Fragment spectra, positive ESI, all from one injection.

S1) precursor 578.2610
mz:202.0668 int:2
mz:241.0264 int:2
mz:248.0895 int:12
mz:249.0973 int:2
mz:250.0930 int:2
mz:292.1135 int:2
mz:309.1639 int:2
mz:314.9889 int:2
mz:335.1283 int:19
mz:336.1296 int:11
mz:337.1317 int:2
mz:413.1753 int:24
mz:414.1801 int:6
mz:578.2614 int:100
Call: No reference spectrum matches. Candidate ion formulas, none certain: C27H41NNaO11+, score 0.09. RT = 133 s

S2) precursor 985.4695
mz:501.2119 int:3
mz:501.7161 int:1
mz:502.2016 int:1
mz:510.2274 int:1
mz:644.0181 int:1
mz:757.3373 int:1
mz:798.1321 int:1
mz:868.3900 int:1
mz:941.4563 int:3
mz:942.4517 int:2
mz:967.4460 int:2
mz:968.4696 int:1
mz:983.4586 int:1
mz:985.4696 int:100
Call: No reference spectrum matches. Formula: undetermined. Losses from the precursor: H2O to 967.4460, HNCO to 942.4517. RT = 161 s

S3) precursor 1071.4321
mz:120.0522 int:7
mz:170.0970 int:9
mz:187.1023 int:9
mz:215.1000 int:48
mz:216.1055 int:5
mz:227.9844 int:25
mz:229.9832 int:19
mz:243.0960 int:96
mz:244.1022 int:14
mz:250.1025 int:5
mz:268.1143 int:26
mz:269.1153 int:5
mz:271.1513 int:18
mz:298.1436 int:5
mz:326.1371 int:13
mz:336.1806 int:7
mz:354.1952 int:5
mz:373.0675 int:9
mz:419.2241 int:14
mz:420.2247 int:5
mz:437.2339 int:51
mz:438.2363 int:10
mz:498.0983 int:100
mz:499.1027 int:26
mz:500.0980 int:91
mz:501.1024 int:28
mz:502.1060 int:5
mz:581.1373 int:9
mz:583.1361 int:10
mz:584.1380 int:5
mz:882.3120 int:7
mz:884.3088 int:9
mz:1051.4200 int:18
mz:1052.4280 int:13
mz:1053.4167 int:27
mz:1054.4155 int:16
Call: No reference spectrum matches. Formula: undetermined. Losses from the precursor: H2O to 1053.4167, HF to 1051.4200. RT = 224 s

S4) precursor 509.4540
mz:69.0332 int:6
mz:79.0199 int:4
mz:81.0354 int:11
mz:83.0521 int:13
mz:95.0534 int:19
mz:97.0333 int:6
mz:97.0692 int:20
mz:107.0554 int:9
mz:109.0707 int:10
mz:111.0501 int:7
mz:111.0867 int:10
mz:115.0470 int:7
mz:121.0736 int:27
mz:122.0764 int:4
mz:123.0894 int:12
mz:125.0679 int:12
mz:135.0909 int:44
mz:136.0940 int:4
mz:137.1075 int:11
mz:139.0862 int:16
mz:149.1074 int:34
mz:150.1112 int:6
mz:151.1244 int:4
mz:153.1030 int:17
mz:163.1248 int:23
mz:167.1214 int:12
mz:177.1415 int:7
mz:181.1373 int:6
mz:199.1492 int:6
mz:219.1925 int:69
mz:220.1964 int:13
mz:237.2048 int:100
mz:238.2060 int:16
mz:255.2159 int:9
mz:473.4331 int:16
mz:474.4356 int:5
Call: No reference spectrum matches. Formula: undetermined. RT = 393 s

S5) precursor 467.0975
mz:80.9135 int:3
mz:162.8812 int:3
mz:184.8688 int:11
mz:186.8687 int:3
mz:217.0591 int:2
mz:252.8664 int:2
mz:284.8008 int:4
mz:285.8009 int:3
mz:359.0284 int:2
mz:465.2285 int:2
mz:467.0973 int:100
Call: Likely inorganic or metal-containing ion. Confidence 0.80. RT = 535 s

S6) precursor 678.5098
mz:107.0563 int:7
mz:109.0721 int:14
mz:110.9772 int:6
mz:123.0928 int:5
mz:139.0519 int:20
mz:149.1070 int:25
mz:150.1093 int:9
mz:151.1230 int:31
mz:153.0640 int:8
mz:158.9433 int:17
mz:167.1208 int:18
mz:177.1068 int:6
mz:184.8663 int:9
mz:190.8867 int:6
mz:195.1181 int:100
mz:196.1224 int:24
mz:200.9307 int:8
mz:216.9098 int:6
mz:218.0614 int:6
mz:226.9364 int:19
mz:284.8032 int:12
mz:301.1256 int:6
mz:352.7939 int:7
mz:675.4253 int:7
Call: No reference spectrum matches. Formula: undetermined. RT = 568 s

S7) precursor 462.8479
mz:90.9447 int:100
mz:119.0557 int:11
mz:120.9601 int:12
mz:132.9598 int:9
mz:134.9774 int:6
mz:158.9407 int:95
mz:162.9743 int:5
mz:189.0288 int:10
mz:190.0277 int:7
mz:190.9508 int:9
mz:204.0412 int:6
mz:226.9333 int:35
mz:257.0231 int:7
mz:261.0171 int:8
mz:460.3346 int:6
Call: Likely inorganic or metal-containing ion. Confidence 0.80. RT = 645 s

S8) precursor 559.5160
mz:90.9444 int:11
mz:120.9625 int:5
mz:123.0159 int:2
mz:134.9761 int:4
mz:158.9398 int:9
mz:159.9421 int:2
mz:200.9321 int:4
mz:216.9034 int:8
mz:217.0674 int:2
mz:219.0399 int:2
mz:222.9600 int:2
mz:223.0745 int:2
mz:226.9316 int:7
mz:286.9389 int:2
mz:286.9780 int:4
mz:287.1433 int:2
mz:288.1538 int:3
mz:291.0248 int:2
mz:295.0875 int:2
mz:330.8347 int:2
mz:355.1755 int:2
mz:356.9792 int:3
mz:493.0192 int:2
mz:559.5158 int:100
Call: Likely inorganic or metal-containing ion. A better scan would help confirm this. Confidence 0.68. RT = 722 s

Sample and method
Source given for the study: Rivulariaceae
Instrument: maXis
Preparation in this study: Cyanobacteria extracts and SPE fractions; UltiMate 3000 UPLC, Kinetex 1.7 um C18 column (50x2.1 mm), maXis Impact HD Q-TOF, ESI.
Method: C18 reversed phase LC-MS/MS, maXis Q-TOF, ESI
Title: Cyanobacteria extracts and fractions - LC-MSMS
